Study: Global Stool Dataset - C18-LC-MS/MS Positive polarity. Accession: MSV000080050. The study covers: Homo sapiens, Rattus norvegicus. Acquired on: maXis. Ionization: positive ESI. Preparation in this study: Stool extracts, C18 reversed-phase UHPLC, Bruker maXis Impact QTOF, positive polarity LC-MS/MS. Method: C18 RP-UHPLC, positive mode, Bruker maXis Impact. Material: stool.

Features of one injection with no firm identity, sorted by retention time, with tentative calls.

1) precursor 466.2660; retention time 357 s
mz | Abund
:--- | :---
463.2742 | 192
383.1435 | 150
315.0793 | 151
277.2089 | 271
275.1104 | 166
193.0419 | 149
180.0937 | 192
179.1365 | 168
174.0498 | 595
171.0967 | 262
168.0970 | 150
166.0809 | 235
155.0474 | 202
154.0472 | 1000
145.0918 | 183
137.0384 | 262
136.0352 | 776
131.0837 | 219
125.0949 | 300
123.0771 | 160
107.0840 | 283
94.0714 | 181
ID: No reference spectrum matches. No confident formula.

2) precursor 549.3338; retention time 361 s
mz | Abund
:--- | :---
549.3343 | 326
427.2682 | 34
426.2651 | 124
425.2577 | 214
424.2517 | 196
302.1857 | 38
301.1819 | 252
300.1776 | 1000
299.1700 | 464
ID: Tentative composition C32H43N4O4+. What was isolated is the M+2 isotope of that ion.

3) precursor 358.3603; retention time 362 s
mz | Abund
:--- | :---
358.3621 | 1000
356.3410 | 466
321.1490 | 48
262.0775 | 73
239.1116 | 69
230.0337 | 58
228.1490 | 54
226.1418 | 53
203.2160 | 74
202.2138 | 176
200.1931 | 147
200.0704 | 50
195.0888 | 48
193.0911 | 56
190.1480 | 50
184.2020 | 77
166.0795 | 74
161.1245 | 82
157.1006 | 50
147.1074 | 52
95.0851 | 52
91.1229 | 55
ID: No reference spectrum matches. No confident formula. By mass alone: 157.1006 C12H13+, 95.0851 C7H11+.

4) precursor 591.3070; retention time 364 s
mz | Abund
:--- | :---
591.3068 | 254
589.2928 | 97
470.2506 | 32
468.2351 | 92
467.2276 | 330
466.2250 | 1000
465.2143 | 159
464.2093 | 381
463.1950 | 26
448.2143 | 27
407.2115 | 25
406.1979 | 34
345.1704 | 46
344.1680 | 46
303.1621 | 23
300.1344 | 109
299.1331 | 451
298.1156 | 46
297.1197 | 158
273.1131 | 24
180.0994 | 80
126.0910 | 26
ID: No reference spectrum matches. Ranked ion formulas (unconfirmed): C26H47N4O9S+ 0.09.

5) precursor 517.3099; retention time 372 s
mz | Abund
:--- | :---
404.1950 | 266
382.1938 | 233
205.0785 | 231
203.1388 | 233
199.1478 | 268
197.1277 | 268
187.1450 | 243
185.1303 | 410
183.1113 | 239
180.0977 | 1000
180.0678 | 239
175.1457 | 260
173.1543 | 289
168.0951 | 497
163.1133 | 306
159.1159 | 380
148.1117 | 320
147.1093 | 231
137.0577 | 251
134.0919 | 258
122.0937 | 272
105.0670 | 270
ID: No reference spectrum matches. No confident formula. By mass alone: 173.1543 C10H21O2+, 148.1117 C10H14N+.

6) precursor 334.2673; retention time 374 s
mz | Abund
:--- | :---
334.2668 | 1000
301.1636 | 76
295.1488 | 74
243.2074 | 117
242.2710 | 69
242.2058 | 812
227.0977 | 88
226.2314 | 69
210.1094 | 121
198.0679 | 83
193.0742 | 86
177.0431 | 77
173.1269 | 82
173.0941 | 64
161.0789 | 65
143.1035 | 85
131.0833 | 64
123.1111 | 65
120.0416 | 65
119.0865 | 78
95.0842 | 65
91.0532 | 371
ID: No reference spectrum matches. No confident formula. By mass alone: 119.0865 C9H11+.

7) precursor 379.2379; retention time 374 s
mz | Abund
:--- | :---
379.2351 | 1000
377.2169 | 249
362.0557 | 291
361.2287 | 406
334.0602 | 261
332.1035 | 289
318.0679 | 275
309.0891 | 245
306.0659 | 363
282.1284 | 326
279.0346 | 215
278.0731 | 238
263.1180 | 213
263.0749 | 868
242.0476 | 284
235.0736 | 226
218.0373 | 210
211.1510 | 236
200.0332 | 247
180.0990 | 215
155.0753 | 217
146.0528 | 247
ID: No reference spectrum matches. No confident formula. Mass differences fit H2O to 361.2287.

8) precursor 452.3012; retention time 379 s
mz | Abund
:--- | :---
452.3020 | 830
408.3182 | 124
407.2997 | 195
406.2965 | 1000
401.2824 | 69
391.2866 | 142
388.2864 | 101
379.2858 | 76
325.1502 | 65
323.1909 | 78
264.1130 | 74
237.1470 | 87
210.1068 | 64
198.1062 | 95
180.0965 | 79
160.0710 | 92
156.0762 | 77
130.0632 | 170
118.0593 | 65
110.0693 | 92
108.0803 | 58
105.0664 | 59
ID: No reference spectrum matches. No confident formula. Mass differences fit CH2O2 to 406.2965, CH2O2 + H2O to 388.2864. By mass alone: 108.0803 C7H10N+.

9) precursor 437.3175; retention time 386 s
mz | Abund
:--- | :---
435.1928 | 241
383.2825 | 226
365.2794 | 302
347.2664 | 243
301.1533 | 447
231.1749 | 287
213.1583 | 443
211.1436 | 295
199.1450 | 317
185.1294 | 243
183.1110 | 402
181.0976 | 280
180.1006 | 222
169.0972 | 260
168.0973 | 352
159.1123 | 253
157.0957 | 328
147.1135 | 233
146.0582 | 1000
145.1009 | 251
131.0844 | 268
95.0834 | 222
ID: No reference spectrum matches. No confident formula. By mass alone: 145.1009 C11H13+.

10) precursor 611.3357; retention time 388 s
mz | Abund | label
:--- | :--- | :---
611.3383 | 60 | C28H47N6O9+ precursor
528.1967 | 35 | 
294.1860 | 180 | 
293.1823 | 714 | C11H25N4O5+
277.1751 | 34 | 
276.1729 | 99 | 
275.1698 | 373 | C11H23N4O4+
273.1556 | 36 | 
267.1702 | 35 | 
233.1593 | 54 | C9H21N4O3+
194.0738 | 100 | 
180.0980 | 173 | C5H14N3O4+
180.0605 | 34 | 
170.1098 | 38 | 
169.1035 | 116 | 
168.0989 | 1000 | C4H14N3O4+
166.0841 | 134 | 
151.0925 | 86 | 
150.0885 | 551 | 
148.0734 | 50 | 
126.0897 | 38 | 
108.0794 | 112 | C7H10N+
ID: Tentative composition C28H47N6O9+. This spectrum alone may not be enough to confirm it.

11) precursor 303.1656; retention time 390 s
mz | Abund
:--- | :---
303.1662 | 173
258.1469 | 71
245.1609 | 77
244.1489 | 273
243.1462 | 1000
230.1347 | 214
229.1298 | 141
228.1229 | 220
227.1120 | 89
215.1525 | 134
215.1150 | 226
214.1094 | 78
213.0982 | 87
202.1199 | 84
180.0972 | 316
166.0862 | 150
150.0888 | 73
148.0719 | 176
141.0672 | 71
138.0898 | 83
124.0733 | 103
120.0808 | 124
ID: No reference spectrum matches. Ranked ion formulas (unconfirmed): C12H23N4O5+ 0.15. By mass alone: 120.0808 C8H10N+.

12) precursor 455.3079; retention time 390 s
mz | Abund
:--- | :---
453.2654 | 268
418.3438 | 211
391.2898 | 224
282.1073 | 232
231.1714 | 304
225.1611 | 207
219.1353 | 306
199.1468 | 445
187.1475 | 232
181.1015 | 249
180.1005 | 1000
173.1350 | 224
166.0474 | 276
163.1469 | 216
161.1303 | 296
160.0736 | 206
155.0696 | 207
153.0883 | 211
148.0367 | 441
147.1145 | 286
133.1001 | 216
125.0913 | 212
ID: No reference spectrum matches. No confident formula. Mass differences fit CH2O2 + H2O to 391.2898.

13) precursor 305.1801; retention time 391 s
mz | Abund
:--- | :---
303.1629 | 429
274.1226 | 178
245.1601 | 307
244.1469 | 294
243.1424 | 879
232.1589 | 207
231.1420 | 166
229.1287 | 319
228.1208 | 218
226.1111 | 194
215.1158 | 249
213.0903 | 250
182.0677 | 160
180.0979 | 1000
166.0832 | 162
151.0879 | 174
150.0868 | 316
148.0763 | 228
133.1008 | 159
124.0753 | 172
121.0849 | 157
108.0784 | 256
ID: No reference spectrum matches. No confident formula. Mass differences fit C2H4O2 to 245.1601. By mass alone: 133.1008 C10H13+, 121.0849 C5H13O3+.

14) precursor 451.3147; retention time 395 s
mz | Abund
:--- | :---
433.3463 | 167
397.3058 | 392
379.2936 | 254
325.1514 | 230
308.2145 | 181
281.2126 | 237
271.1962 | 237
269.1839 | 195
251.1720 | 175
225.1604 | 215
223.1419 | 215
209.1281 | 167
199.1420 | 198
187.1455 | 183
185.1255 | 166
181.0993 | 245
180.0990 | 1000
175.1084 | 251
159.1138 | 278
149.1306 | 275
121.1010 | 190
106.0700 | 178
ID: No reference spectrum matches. No confident formula. By mass alone: 121.1010 C9H13+.

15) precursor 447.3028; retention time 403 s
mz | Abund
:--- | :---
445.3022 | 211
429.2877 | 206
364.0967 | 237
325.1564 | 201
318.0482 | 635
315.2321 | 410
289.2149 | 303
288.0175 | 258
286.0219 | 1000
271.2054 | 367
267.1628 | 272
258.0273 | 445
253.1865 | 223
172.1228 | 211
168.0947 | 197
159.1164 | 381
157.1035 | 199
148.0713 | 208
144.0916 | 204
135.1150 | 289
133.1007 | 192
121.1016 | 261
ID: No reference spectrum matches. No confident formula. By mass alone: 159.1164 C12H15+, 133.1007 C10H13+, 121.1016 C9H13+.

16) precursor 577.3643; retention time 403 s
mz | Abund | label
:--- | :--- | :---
575.2108 | 240 | 
557.2167 | 244 | 
522.0581 | 264 | 
437.1658 | 275 | 
415.3104 | 248 | C29H39N2+ (C6H10O5 lost)
315.0458 | 204 | 
306.1655 | 273 | 
299.1248 | 211 | C18H19O4+
284.0597 | 450 | 
283.0555 | 1000 | 
272.1992 | 206 | C18H26NO+
271.2069 | 736 | C19H27O+
270.1026 | 242 | 
253.1896 | 621 | C14H25N2O2+
233.1856 | 222 | C11H25N2O3+
215.1745 | 288 | C11H23N2O2+
197.1106 | 275 | 
180.0993 | 785 | 
175.1527 | 217 | 
147.1153 | 246 | C11H15+
141.0714 | 226 | 
121.0999 | 211 | C9H13+
ID: Tentative composition C35H49N2O5+. This ion alone may not settle the call.

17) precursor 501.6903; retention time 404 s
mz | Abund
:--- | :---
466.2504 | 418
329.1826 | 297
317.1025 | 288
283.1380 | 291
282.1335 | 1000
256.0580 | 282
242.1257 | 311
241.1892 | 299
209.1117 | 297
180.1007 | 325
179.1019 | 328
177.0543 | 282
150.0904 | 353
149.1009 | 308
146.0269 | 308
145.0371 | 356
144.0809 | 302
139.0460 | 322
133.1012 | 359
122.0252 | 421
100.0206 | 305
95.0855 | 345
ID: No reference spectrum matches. No confident formula. By mass alone: 144.0809 C10H10N+, 133.1012 C10H13+, 95.0855 C7H11+.

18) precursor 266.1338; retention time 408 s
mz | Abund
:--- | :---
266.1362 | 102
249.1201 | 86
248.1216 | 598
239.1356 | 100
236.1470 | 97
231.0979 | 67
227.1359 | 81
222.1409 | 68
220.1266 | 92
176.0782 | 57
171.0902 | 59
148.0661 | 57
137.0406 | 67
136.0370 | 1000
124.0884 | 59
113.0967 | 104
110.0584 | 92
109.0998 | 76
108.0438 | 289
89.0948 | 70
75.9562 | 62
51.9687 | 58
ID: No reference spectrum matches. No confident formula. Mass differences fit H2O to 248.1216. By mass alone: 113.0967 C7H13O+, 89.0948 C5H13O+.

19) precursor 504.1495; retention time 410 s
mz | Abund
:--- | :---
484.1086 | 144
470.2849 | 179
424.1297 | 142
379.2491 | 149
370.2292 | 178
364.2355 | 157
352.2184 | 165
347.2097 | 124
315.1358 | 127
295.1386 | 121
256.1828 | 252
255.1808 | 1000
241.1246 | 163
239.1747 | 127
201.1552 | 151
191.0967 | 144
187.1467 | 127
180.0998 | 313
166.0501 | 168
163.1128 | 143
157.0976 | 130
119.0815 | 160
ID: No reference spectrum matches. No confident formula.

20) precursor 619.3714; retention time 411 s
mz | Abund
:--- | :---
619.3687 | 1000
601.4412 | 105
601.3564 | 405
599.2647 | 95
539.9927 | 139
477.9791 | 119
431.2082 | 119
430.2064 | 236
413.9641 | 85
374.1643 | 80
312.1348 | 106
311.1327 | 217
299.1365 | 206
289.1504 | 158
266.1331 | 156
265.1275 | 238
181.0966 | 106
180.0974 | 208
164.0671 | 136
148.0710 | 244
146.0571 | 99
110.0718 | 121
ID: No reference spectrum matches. No confident formula. Mass differences fit H2O to 601.3564.

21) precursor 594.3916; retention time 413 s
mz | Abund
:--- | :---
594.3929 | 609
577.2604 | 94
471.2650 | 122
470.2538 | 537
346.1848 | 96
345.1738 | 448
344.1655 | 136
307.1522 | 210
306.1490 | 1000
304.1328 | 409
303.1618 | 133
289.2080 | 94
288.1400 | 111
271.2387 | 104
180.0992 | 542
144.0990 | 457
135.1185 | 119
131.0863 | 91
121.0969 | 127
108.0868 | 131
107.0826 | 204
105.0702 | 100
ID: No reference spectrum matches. No confident formula. By mass alone: 131.0863 C10H11+, 105.0702 C8H9+.

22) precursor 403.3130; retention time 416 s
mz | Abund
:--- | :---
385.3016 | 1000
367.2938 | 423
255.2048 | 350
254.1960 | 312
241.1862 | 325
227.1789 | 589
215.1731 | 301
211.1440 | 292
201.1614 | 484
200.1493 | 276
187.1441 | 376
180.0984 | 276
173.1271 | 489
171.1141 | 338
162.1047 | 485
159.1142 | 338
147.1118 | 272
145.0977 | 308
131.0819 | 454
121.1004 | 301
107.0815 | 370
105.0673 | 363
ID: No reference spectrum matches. No confident formula. Mass differences fit H2O to 385.3016, 2 H2O to 367.2938. By mass alone: 147.1118 C6H15N2O2+.
